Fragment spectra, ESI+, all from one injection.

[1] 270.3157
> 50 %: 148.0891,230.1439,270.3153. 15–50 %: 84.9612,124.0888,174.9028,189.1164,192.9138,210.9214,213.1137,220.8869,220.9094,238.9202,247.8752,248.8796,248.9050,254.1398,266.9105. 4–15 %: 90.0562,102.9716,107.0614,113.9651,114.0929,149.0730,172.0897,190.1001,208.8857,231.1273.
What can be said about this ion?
Ion formula probably C18H40N+. A better scan would help confirm this. Much of the strong signal is not assigned to this ion. Observed at 7.8 min.

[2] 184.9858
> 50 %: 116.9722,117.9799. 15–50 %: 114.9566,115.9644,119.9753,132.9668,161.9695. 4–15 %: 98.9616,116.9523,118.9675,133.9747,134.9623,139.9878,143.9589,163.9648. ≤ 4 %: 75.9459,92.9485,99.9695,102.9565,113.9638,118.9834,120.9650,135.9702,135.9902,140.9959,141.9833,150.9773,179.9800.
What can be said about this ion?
Reads as inorganic or metal-containing ion. Observed at 7.8 min.

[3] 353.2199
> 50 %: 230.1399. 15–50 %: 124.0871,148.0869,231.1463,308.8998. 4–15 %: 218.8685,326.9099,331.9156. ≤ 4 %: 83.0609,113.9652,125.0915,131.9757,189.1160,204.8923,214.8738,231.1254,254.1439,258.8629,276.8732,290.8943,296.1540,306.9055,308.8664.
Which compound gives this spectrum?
Likely magnesium adduct ion: MgC13H35N3O4S+. Observed at 7.8 min.

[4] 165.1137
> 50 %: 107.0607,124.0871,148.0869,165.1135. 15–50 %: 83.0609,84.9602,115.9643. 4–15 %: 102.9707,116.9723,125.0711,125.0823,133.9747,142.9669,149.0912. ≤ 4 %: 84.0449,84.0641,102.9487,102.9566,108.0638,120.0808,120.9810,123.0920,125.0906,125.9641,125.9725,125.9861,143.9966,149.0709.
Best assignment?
Composition C8H13N4+; not identified further. A better scan would help confirm this. Observed at 7.8 min.
Peak formulas, by exact mass: 83.0609 C4H7N2+ (loss of C4H6N2); 107.0607 C6H7N2+ (loss of C2H6N2); 124.0871 C6H10N3+ (loss of C2H3N); 125.0823 C5H9N4+ (loss of C3H4); 148.0869 C8H10N3+ (loss of NH3); 165.1135 precursor

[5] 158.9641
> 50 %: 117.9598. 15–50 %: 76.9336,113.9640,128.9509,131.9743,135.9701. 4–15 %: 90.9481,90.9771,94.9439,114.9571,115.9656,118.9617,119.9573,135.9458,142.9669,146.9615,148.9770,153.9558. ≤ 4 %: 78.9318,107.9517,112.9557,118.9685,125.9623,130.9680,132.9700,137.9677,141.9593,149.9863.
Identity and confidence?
Reads as inorganic or metal-containing ion. Observed at 7.8 min.

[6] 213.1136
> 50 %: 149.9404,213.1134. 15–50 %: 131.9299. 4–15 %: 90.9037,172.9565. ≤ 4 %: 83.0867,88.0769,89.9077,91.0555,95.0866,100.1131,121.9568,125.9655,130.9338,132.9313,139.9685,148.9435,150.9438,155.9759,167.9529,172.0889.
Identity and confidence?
Reads as inorganic or metal-containing ion. Observed at 7.8 min.

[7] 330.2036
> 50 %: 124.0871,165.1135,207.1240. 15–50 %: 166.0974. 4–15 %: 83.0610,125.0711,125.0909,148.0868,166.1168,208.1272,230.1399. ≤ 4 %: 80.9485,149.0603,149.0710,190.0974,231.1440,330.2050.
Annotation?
Small ions: 166.0974 C8H12N3O+, 124.0871 C6H10N3+, 83.0610 C4H7N2+. No formula scored well. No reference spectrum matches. Observed at 7.8 min.

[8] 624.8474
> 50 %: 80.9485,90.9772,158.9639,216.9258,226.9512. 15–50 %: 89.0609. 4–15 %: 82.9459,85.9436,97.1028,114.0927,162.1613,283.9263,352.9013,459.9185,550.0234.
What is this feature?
Reads as inorganic or metal-containing ion. Observed at 7.8 min.

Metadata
Listed for the study as a whole: Homo sapiens, environmental samples
Instrument: Orbitrap (Q-Exactive)
Study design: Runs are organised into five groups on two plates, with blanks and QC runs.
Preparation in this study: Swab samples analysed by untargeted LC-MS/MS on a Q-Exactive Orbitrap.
Material: swab
Repository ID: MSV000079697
